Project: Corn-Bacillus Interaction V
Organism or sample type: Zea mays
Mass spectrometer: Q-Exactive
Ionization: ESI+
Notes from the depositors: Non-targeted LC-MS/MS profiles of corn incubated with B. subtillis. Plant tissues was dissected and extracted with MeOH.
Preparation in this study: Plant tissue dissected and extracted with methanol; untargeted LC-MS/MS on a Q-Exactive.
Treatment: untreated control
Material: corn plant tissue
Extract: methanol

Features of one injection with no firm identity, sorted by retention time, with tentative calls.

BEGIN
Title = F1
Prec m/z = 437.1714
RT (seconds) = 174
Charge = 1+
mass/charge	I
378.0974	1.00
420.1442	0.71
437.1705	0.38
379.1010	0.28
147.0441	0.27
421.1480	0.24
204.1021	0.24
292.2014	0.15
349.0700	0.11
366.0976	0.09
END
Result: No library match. Tentative formulas, best first: C22H27ClN4NaO2+ (score 0.16, explains 72%); C19H30N2NaO6S+ (score 0.14, explains 72%). Neutral losses: NH3 to 420.1442, C3H9N to 378.0974.

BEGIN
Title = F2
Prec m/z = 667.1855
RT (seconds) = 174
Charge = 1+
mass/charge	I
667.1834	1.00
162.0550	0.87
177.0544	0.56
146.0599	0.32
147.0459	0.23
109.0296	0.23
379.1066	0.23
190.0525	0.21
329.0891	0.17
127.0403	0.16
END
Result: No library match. No formula scored well.

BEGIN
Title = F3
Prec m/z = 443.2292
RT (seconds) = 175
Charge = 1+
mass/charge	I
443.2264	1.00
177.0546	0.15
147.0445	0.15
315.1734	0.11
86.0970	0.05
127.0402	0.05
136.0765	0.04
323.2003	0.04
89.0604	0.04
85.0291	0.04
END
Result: Best ion formula, uncertain: C21H32N4NaO5+. Another ion of the same compound would help confirm this.
Peaks: 443.2264 precursor | 323.2003 C20H25N3O+• | 177.0546 C10H9O3+ | 147.0445 C9H7O2+ | 136.0765 C8H10NO+ | 127.0402 C7H6NNa+• | 86.0970 C5H12N+ | 85.0291 C4H5O2+

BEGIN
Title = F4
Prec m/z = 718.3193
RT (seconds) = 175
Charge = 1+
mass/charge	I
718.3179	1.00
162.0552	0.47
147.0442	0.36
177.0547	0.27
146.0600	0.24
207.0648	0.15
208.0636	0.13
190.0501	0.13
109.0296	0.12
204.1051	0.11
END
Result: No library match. No formula scored well.

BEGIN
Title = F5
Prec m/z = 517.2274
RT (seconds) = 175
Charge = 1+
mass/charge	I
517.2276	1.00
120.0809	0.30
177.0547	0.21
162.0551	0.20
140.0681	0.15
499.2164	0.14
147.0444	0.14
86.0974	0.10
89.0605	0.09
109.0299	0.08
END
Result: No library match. No formula scored well. Neutral losses: H2O to 499.2164. Low-mass fragments fit 120.0809 C8H10N+, 89.0605 C4H9O2+, 86.0974 C5H12N+. Possible markers: 120.0809 (phenylalanine immonium), 89.0605 (polyethylene glycol unit), 86.0974 (leucine or isoleucine immonium).

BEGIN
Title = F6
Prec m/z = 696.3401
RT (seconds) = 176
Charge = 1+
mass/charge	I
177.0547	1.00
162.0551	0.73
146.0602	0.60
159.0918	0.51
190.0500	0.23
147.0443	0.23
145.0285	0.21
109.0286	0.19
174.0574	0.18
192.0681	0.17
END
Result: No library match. No formula scored well. Low-mass fragments fit 159.0918 C10H11N2+, 109.0286 C6H5O2+. Possible markers: 159.0918 (tryptophan immonium).

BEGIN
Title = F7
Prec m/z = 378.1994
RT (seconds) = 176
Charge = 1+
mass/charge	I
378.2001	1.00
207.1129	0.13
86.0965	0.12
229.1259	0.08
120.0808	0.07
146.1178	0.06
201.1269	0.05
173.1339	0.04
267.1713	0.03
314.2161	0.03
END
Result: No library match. No formula scored well. Low-mass fragments fit 146.1178 C7H16NO2+, 120.0808 C8H10N+, 86.0965 C5H12N+. Possible markers: 120.0808 (phenylalanine immonium), 86.0965 (leucine or isoleucine immonium).

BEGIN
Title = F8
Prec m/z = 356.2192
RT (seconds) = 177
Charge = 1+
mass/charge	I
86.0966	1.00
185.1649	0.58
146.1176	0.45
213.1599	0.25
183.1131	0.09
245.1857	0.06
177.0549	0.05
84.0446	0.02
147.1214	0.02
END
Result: Best ion formula, uncertain: C17H30N3O5+.
Peaks: 245.1857 C12H25N2O3+ loss of C5H5NO2 | 213.1599 C11H21N2O2+ loss of C6H9NO3 | 185.1649 C10H21N2O+ loss of C7H9NO4 | 183.1131 C9H15N2O2+ loss of C8H15NO3 | 177.0549 C10H9O3+ loss of C7H21N3O2 | 146.1176 C7H16NO2+ | 86.0966 C5H12N+
Possible structures for C17H29N3O5 [M+H]+ (probability): CCC(C)C(NC(=O)C(NC(=O)C1CCC(=O)N1)C(C)C)C(=O)OC (in silico) (0.06) | COC(=O)C(CC(C)C)NC(=O)C(NC(=O)C1CCC(=O)N1)C(C)C (in silico) (0.04) | none of these (0.90)

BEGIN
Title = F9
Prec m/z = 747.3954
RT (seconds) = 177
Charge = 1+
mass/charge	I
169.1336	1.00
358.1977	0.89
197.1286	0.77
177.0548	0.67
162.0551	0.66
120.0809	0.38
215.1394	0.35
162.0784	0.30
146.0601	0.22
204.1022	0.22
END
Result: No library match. No formula scored well. Low-mass fragments fit 120.0809 C8H10N+. Possible markers: 120.0809 (phenylalanine immonium).

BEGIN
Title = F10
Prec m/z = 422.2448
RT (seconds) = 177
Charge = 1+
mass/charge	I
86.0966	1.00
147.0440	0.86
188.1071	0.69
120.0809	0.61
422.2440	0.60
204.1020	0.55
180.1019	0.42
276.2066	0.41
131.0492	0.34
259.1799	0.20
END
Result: Best ion formula, uncertain: C25H32N3O3+.
Peaks: 422.2440 precursor | 276.2066 C16H26N3O+ loss of C9H6O2 | 259.1799 C16H23N2O+ loss of C9H9NO2 | 204.1020 C12H14NO2+ | 188.1071 C12H14NO+ | 180.1019 C10H14NO2+ | 147.0440 C9H7O2+ | 131.0492 C9H7O+ | 120.0809 C8H10N+ | 86.0966 C5H12N+

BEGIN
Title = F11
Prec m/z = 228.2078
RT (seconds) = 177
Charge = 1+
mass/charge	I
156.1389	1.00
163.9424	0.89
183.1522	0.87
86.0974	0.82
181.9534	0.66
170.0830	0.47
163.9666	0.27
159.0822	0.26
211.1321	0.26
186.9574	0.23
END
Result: Best ion formula, uncertain: C12H26N3O+. This scan alone may not settle the call.

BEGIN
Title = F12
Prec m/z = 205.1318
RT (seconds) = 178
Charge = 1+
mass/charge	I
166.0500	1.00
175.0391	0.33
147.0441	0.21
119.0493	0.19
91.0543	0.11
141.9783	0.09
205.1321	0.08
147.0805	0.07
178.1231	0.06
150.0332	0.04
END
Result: Best ion formula, uncertain: C10H18N2NaO+. This scan alone may not settle the call. Some main peaks are unassigned, so the spectrum may be mixed.

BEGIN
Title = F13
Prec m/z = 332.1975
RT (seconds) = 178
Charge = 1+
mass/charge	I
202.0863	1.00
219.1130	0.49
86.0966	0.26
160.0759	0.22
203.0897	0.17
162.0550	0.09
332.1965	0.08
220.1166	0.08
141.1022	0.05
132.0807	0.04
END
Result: [M+H]+ of C18H25N3O3; a weak lead is COC(=O)C(Cc1c[nH]c2ccccc12)NC(=O)C(N)CC(C)C or something close to it.
Peaks: 332.1965 precursor | 219.1130 C12H15N2O2+ loss of C6H11NO | 202.0863 C12H12NO2+ loss of C6H14N2O | 162.0550 C9H8NO2+ loss of C9H18N2O | 160.0759 C10H10NO+ loss of C8H16N2O2 | 141.1022 C7H13N2O+ loss of C11H13NO2 | 132.0807 C9H10N+ | 86.0966 C5H12N+
Possible structures for C18H25N3O3 [M+H]+ (probability): COC(=O)C(Cc1c[nH]c2ccccc12)NC(=O)C(N)CC(C)C (0.60) | CCC(C)C(N)C(=O)NC(Cc1c[nH]c2ccccc12)C(=O)OC (0.18) | none of these (0.22)

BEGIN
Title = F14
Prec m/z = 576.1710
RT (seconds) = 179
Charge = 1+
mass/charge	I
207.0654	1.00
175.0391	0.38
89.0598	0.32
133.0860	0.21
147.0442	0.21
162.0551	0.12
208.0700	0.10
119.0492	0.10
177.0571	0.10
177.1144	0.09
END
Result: Likely formula C27H29NO13 ([M+H]+, ion C27H30NO13+).
Peaks: 207.0654 C11H11O4+ | 175.0391 C10H7O3+ | 162.0551 C9H8NO2+ | 147.0442 C9H7O2+ | 133.0860 C6H13O3+ | 119.0492 C8H7O+ | 89.0598 C4H9O2+

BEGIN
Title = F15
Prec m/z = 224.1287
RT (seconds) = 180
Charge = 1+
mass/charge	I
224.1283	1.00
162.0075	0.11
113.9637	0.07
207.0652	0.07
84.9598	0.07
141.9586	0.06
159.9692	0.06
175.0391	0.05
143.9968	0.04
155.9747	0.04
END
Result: Best ion formula, uncertain: C12H18NO3+. The call may need more than this one scan.
